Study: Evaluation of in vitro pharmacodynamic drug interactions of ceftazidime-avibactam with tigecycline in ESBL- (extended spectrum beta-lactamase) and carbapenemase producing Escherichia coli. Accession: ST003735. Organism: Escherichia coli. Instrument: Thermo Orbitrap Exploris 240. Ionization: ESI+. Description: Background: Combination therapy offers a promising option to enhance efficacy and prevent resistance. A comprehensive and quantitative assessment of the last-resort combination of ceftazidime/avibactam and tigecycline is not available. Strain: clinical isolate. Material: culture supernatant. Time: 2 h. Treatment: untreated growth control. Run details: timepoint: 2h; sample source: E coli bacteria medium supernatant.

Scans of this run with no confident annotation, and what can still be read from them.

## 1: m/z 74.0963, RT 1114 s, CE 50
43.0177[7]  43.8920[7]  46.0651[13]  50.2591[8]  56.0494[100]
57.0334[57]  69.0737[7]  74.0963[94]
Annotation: Ion formula probably C4H12N+. The spectrum may be mixed.

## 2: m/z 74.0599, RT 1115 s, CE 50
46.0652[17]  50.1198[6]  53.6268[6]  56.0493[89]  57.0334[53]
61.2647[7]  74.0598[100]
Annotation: Neutral losses: NH3 to 57.0334, H2O to 56.0493, CO to 46.0652. C3H8NO+; most likely C3H7NO as [M+H]+. No structure assigned. Estimated probability 0.89.
Possible structures for C3H7NO [M+H]+ (probability): Aminoacetone, CC(=O)CN (39%); Propanamide, CCC(N)=O (9%); 2-aminoprop-2-en-1-ol, C=C(N)CO (3%); none of these (49%)

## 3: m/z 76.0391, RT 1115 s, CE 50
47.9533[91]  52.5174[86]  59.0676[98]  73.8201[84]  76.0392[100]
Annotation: Ion formula probably C2H6NO2+. This scan alone may not settle the call. Much of the strong signal is not assigned to this ion.

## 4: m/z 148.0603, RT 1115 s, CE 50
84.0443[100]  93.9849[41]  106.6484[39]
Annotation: Neutral losses: CH2O2 + H2O to 84.0443. C5H10NO4+; most likely C5H9NO4 as [M+H]+. No structure assigned. This scan alone may not settle the call. Estimated probability 0.78. The spectrum may be mixed.
Possible structures for C5H9NO4 [M+H]+ (probability): glutamic acid, NC(CCC(=O)O)C(=O)O (33%); 4-Hydroxyglutamate semialdehyde, NC(CC(O)C=O)C(=O)O (6%); none of these (61%)

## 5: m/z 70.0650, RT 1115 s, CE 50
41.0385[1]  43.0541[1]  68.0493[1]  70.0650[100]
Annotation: Neutral losses: HCN to 43.0541. Main product ions: 43.0541 C3H7+, 41.0385 C3H5+. Ion formula C4H8N+; adduct and structure open. Estimated probability 0.99.

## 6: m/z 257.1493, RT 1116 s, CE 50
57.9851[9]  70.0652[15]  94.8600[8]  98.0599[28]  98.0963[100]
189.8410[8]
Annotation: C12H21N2O4+; most likely C12H20N2O4 as [M+H]+. No structure assigned. Estimated probability 0.73.
Possible structures for C12H20N2O4 [M+H]+ (probability): CCC(C)C(NC(=O)CN1CCCC1=O)C(=O)O (10%); CC(C)CC(NC(=O)C1CCCN1C=O)C(=O)O (in silico) (6%); CCC(C)C(NC(=O)C1CCCN1C=O)C(=O)O (in silico) (5%); CC(C)CC(NC(=O)CN1CCCC1=O)C(=O)O (3%); none of these (76%)

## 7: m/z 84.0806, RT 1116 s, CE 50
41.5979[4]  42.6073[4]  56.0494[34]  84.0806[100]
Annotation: Neutral losses: C2H4 to 56.0494. C5H10N+; most likely C5H9N as [M+H]+. No structure assigned. This scan alone may not settle the call. Estimated probability 0.78.
Possible structures for C5H9N [M+H]+ (probability): 2-Methylbutyronitrile, CCC(C)C#N (13%); 1-methyl-1-azaspiro[2.2]pentane, CN1CC12CC2 (3%); none of these (84%)

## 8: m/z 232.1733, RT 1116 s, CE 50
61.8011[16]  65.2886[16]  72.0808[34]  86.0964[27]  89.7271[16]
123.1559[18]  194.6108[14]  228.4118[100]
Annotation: Ion formula C11H23N2O3+; adduct and structure open. The selected precursor is its M+1 isotope peak.

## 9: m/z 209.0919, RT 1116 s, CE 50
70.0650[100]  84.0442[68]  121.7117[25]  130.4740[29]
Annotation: Ion formula C10H13N2O3+; adduct and structure open. This scan alone may not settle the call. Estimated probability 0.97.
Possible structures for C10H14N2O4 [M+H-H2O]+ (probability): PyroGlu-Pro, O=C1CCC(C(=O)N2CCCC2C(=O)O)N1 (14%); none of these (86%)

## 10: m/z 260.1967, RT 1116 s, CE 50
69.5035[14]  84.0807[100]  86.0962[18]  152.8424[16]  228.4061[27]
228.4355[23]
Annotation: Main product ions: 86.0962 C5H12N+, 84.0807 C5H10N+. Ion formula probably C12H26N3O3+. Estimated probability 0.63.
Possible structures for C12H25N3O3 [M+H]+ (probability): H-Lys-Leu-OH, CC(C)CC(NC(=O)C(N)CCCCN)C(=O)O (10%); none of these (90%)

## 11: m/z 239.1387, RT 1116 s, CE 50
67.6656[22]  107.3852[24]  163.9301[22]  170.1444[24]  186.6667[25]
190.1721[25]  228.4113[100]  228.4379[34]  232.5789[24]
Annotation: Ion formula probably C12H19N2O3+. Much of the strong signal is not assigned to this ion.

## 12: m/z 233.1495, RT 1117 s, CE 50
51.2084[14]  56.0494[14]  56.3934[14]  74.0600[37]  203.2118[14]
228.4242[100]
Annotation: Ion formula C10H21N2O4+; adduct and structure open. Much of the strong signal is not assigned to this ion.

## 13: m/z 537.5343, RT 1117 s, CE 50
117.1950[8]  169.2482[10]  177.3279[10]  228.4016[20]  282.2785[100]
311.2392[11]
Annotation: [M+H]+ of C34H68N2O2; a weak lead is N-[2-(hexadecanoylamino)ethyl]hexadecanamide, CCCCCCCCCCCCCCCC(=O)NCCNC(=O)CCCCCCCCCCCCCCC or something close to it. This scan alone may not settle the call. Estimated probability 0.53.
Possible structures for C34H68N2O2 [M+H]+ (probability): N-[2-(hexadecanoylamino)ethyl]hexadecanamide, CCCCCCCCCCCCCCCC(=O)NCCNC(=O)CCCCCCCCCCCCCCC (53%); none of these (47%)

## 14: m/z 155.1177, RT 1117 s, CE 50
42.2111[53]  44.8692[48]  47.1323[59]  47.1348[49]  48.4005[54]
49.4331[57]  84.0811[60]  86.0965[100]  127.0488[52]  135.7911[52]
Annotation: C8H15N2O+; most likely C8H14N2O as [M+H]+. No structure assigned. Much of the strong signal is not assigned to this ion.

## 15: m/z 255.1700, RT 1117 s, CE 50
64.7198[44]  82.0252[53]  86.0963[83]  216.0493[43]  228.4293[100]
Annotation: Ion formula probably C13H23N2O3+. Much of the strong signal is not assigned to this ion.
